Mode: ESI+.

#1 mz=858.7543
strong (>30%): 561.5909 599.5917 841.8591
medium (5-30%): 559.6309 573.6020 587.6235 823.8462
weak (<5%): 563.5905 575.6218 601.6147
Best ion formula, uncertain: C54H100NO6+. This scan alone may not settle the call. Some main peaks are unassigned, so the spectrum may be mixed. Eluted at 27.1 min.

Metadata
Organism: Homo sapiens
Instrument: LTQ Velos ETD
Sample: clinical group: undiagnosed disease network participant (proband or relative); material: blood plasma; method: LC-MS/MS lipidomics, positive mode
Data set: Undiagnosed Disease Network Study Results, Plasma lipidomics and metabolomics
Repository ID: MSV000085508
